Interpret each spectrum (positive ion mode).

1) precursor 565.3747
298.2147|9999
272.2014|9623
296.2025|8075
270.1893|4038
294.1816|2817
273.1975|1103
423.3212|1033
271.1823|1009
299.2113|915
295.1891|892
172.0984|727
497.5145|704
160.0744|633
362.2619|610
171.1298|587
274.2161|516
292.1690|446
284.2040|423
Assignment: Tentative composition C36H50N2NaO2+. Another ion of the same compound would help confirm this. (p = 0.80). Retention time: 277 s.
Fragment ions: 296.2025: C20H26NO+ | 273.1975: C17H25N2O+ | 272.2014: C18H26NO+ | 271.1823: C17H23N2O+

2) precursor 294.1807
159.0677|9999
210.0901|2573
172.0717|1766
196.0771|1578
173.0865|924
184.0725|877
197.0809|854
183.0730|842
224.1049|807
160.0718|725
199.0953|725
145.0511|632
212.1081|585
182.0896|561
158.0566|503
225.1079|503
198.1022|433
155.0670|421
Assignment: Tentatively 2-Nonylquinolin-4(1h)-One, CCCCCCCCCc1cc(=O)c2ccccc2[nH]1 or a related isomer (C18H25NO, [M+Na]+). (p = 0.58). Retention time: 277 s.
Fragment ions: 224.1049: C13H15NNaO+ (loss of C5H10) | 210.0901: C12H13NNaO+ (loss of C6H12) | 184.0725: C10H11NNaO+ (loss of C8H14) | 172.0717: C9H11NNaO+ (loss of C9H14) | 158.0566: C8H9NNaO+ (loss of C10H16)
Chance of each structure for C18H25NO [M+Na]+: 2-Nonylquinolin-4(1h)-One, CCCCCCCCCc1cc(=O)c2ccccc2[nH]1 (29%) | not listed (71%)

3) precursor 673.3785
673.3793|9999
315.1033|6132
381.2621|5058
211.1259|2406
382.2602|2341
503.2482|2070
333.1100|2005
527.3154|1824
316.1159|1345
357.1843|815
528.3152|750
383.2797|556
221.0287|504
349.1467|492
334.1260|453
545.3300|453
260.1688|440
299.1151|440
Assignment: Tentatively Rha-Rha-C10-C10, CCCCCCCC(CC(=O)O)OC(=O)CC(CCCCCCC)OC1OC(C)C(O)C(O)C1OC1OC(C)C(O)C(O)C1O or a related isomer (C32H58O13, [M+Na]+). Class: Fatty Acyls. (p = 0.63). Retention time: 291 s.
Fragment ions: 673.3793: C32H58NaO13+ precursor | 527.3154: C26H48NaO9+ (loss of C6H10O4) | 221.0287: C7H9O8+
Chance of each structure for C32H58O13 [M+Na]+: Rha-Rha-C10-C10, CCCCCCCC(CC(=O)O)OC(=O)CC(CCCCCCC)OC1OC(C)C(O)C(O)C1OC1OC(C)C(O)C(O)C1O (63%) | CCCCCCCC(CC(=O)O)OC(=O)CC(CCCCCCC)OC1OC(C)C(O)C(OC2OC(C)C(O)C(O)C2O)C1O (6%) | CCCCCCCC(CC(=O)O)OC(=O)CC(CCCCCCC)OC1(OC2OC(C)C(O)C(O)C2O)COC(C)C(O)C1O (5%) | CCCCCC(C)C(CC(=O)O)OC(=O)CC(OC1OC(C)C(O)C(O)C1OC1OC(C)C(O)C(O)C1O)C(C)CCCCC (4%) | not listed (22%)

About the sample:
Organism: Pseudomonas aeruginosa
Mass spectrometer: microTOF LC
Study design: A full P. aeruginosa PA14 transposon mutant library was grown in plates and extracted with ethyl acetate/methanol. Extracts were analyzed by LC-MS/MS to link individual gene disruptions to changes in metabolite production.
Strain: PA14
Extract: ethyl acetate/methanol
Genotype: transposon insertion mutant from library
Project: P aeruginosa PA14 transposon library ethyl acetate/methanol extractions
